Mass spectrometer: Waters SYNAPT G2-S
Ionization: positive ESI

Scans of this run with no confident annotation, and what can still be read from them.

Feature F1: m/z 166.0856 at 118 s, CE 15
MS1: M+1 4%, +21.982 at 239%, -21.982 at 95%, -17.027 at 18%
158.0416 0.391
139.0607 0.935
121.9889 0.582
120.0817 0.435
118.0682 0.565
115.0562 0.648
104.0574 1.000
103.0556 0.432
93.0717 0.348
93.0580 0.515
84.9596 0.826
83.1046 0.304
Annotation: Losses from the precursor: CH2O2 to 120.0817. Fragments: 120.0817 C8H10N+, 103.0556 C8H7+. Tentative composition C9H12NO2+. Much of the strong signal is not assigned to this ion.

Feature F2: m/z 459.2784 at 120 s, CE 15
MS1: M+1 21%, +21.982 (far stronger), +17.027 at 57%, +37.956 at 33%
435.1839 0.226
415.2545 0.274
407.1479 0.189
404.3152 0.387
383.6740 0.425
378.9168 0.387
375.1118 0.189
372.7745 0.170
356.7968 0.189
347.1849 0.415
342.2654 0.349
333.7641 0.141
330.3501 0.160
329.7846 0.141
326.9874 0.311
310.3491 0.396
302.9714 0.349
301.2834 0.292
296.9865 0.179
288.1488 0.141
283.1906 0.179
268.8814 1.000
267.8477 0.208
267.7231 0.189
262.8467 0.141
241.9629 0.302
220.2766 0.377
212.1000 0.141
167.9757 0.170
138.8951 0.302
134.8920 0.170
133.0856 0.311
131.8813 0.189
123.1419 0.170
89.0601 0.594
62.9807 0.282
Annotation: Tentative composition C20H43O11+. Much of the strong signal is not assigned to this ion.

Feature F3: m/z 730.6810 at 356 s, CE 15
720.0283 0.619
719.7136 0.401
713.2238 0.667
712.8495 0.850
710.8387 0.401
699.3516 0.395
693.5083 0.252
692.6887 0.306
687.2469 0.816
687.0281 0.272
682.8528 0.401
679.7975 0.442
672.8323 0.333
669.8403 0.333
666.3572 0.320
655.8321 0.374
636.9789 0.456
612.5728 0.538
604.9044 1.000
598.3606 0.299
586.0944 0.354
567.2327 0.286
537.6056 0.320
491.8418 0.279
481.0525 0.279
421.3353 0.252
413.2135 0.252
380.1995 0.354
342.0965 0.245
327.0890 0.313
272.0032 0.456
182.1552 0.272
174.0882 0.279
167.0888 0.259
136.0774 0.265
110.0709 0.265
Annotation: Formula: undetermined. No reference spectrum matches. The spectrum may be mixed.

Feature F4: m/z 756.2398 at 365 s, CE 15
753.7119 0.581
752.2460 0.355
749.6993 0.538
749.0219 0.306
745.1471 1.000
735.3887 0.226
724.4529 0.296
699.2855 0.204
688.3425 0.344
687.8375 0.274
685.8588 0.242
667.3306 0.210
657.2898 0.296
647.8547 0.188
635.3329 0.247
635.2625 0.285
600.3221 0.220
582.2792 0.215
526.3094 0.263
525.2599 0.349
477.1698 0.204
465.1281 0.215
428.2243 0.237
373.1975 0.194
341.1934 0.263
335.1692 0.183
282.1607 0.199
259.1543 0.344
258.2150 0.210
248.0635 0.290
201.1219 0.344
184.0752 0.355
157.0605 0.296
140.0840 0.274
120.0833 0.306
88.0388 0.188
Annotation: Formula: undetermined. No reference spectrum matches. The spectrum may be mixed.

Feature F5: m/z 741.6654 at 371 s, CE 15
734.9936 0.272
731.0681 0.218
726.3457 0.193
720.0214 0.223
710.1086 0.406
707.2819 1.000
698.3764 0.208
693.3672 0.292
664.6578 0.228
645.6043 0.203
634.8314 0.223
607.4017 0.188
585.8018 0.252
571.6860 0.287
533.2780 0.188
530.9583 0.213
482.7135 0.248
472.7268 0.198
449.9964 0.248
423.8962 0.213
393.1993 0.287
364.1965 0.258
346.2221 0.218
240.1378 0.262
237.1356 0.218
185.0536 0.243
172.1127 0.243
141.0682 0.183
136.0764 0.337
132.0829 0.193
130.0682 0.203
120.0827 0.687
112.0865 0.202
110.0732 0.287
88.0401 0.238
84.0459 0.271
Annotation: Formula: undetermined. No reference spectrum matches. The spectrum may be mixed.

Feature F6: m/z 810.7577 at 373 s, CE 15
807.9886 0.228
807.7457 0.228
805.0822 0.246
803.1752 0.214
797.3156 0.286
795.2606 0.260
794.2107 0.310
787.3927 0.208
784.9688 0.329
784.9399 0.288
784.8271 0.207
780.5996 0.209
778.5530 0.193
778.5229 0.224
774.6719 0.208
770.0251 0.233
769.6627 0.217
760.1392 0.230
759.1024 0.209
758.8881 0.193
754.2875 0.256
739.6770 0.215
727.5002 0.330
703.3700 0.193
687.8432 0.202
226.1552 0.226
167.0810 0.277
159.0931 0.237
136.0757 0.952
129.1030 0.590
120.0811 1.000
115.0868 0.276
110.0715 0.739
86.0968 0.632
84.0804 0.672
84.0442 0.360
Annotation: Formula: undetermined. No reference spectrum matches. The spectrum may be mixed.

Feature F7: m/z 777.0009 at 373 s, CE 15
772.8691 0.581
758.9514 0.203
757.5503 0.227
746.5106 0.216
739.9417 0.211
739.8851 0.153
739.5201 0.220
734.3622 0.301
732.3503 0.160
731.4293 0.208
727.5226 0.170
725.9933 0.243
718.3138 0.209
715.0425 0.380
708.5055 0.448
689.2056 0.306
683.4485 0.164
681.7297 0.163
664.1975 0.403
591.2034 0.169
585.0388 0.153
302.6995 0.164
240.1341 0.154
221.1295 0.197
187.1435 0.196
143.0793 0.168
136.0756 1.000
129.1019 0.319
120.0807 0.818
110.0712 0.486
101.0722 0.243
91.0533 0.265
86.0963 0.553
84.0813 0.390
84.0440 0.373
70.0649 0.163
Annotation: Formula: undetermined. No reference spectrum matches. The spectrum may be mixed.

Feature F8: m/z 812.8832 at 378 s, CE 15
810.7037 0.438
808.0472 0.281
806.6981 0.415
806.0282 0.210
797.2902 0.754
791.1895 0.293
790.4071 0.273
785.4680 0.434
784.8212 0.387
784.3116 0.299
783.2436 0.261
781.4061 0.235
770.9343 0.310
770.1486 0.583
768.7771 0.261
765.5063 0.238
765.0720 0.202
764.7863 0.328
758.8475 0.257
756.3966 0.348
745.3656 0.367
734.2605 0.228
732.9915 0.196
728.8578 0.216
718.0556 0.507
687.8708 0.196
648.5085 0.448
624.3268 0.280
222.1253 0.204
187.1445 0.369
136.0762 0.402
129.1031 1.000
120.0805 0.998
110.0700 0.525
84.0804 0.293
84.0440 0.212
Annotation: Formula: undetermined. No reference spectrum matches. The spectrum may be mixed.

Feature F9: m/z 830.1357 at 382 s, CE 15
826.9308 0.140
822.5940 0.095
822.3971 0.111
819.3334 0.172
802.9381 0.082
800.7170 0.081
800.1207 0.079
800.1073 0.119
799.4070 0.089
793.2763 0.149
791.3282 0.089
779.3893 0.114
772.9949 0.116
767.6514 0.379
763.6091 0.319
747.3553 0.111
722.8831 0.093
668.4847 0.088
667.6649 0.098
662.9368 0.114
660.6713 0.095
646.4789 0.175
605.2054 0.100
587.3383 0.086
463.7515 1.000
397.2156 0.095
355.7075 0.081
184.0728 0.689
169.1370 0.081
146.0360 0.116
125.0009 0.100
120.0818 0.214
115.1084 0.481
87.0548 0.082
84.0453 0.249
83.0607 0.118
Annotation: Formula: undetermined. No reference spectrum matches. The spectrum may be mixed.

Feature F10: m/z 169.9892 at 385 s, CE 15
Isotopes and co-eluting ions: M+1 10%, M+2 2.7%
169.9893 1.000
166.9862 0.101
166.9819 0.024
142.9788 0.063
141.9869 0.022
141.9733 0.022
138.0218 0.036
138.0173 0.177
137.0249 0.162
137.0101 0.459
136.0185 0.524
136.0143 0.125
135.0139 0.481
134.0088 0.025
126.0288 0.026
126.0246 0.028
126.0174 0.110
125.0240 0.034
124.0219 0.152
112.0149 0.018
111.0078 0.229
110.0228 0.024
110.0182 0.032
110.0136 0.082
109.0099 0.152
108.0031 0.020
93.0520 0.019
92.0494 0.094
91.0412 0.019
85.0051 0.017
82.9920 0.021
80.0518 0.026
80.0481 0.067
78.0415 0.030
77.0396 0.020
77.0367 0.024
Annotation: Losses from the precursor: HCN to 142.9788. Tentative composition C7H6NS2+. The selected precursor is its M+2 isotope peak.

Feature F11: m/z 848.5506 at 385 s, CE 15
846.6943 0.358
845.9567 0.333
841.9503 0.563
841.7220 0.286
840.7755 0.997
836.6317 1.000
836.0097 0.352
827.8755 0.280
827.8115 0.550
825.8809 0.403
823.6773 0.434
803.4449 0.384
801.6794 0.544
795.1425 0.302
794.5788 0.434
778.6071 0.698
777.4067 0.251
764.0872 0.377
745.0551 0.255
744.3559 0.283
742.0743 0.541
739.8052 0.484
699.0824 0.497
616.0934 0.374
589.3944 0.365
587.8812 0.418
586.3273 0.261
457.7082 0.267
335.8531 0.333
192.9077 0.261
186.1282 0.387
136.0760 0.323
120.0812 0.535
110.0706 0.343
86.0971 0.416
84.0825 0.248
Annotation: Tentative composition C46H84KNO8P+. Another ion of the same compound would help confirm this. Much of the strong signal is not assigned to this ion. The spectrum may be mixed.

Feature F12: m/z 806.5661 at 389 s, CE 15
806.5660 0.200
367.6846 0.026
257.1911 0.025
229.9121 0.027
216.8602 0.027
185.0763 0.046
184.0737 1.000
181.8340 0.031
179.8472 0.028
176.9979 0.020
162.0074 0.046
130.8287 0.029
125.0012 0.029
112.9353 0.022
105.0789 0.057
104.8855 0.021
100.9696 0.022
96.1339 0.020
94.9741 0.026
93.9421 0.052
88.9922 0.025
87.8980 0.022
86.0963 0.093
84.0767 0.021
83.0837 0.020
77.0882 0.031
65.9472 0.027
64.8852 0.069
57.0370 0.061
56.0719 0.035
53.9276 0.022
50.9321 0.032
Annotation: Main product ions: 184.0737 C5H15NO4P+, 86.0963 C5H12N+. Likely formula C46H80NO8P ([M+H]+, ion C46H81NO8P+). Confidence 0.81. The spectrum may be mixed.

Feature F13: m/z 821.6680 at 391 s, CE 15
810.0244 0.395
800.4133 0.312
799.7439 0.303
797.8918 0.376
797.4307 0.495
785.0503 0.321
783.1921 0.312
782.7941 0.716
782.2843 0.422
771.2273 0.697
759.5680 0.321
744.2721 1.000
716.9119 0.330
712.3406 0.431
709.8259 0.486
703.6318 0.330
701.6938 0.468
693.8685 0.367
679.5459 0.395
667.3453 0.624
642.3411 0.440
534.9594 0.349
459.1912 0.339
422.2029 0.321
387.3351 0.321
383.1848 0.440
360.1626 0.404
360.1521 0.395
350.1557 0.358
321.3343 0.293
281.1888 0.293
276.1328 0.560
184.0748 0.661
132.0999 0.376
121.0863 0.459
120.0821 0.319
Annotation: Formula: undetermined. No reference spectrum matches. The spectrum may be mixed.

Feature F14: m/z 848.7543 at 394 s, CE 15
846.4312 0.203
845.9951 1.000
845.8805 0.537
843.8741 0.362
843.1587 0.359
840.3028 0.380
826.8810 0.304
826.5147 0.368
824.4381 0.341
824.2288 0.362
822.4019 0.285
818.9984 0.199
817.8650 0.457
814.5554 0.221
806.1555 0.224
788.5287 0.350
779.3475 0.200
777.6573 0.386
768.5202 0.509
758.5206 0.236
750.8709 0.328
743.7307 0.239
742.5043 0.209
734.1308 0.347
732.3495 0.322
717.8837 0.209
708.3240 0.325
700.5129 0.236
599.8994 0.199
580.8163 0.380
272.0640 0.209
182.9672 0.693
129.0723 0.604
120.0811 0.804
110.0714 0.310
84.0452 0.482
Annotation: Formula: undetermined. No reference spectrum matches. The spectrum may be mixed.

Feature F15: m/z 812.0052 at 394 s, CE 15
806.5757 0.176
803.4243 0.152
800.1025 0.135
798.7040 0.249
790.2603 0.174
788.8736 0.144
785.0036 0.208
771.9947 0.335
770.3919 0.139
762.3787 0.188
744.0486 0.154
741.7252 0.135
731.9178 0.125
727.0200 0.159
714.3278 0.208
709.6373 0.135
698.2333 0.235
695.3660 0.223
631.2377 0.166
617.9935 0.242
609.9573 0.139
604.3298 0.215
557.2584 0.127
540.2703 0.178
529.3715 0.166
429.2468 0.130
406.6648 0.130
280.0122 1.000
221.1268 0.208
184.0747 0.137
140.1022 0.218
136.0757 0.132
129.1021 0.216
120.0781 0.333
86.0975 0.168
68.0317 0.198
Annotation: Formula: undetermined. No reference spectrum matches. The spectrum may be mixed.

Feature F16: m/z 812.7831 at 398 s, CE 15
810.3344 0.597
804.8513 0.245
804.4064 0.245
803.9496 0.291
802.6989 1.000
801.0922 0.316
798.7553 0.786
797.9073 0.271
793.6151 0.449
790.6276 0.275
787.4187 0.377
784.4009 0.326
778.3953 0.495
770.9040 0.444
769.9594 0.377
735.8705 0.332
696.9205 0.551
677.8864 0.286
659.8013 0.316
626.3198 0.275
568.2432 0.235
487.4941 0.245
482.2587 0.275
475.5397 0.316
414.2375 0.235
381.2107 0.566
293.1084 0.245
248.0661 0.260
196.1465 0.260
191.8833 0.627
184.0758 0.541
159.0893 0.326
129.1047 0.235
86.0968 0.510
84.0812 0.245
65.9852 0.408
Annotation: Formula: undetermined. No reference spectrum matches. The spectrum may be mixed.
